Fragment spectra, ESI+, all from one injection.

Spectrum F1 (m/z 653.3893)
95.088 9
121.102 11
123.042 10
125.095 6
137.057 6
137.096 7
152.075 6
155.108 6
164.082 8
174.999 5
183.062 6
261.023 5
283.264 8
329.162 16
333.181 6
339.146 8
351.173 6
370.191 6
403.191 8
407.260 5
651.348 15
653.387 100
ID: Fragments with one fitting formula: 155.108 C9H15O2+, 121.102 C9H13+. Formula: undetermined. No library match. Eluted at 9.9 min.

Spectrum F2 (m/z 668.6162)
95.086 20 C7H11+
111.047 11
123.044 57 C7H7O2+
165.052 11
165.090 11
181.085 19 C10H13O3+
181.121 11
195.102 17 C11H15O3+
197.074 14
211.092 14
253.124 11
283.265 59 C18H35O2+
284.266 13
293.096 10
311.294 100 C20H39O2+
312.301 30
351.184 11
369.193 12
441.212 11
665.327 16
666.332 10
668.616 84 precursor
ID: Best ion formula, uncertain: C41H82NO5+. A better scan would help confirm this. Eluted at 9.1 min.

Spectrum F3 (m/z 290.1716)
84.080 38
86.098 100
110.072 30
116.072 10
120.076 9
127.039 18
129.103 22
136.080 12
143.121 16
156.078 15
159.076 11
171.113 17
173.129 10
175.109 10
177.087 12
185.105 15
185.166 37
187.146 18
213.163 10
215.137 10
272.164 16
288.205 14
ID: Fragments with one fitting formula: 159.076 C6H11N2O3+, 129.103 C6H13N2O+, 116.072 C5H10NO2+, 84.080 C5H10N+. Formula: undetermined. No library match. Eluted at 0.8 min.

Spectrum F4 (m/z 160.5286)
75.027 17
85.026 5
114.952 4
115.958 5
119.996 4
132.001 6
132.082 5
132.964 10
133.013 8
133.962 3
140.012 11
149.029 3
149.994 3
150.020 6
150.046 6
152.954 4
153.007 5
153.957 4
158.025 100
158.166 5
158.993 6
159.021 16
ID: Formula: undetermined. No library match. Eluted at 3.6 min.

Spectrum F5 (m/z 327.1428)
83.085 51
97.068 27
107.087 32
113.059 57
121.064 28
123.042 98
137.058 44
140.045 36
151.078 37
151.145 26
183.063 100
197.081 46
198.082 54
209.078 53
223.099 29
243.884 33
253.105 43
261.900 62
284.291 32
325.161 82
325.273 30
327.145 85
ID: Fragments with one fitting formula: 140.045 C5H6N3O2+, 107.087 C8H11+, 83.085 C6H11+. Formula: undetermined. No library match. Eluted at 8.0 min.

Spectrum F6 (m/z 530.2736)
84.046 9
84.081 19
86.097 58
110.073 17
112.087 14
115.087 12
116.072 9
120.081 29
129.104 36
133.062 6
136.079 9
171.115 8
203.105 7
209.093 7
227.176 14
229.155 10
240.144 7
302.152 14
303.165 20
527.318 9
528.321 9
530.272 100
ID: Fragments with one fitting formula: 120.081 C8H10N+, 115.087 C5H11N2O+, 86.097 C5H12N+, 84.081 C5H10N+, 84.046 C4H6NO+. Formula: undetermined. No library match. Eluted at 2.5 min.

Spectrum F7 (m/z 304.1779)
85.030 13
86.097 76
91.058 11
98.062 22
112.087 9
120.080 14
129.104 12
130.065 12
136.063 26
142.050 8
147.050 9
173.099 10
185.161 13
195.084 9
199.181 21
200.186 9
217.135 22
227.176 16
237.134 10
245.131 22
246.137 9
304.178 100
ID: Composition C15H22N5O2+; not identified further. A better scan would help confirm this. Eluted at 1.7 min.

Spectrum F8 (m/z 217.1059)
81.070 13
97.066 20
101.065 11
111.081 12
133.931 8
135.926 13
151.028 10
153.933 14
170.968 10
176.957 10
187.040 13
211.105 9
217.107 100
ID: Best ion formula, uncertain: C10H17O5+. The call may need more than this one scan. Eluted at 6.7 min.

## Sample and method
Species: Eggerthella lenta
Instrument: maXis
Preparation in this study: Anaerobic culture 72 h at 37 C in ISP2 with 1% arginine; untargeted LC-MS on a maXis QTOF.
Medium: ISP2 with 1% arginine
Strain: Valencia
Setting: anaerobic, 37 C
Time: 72 h
Method: maXis
Data set: UCSF E lenta cultures of 30 isolates
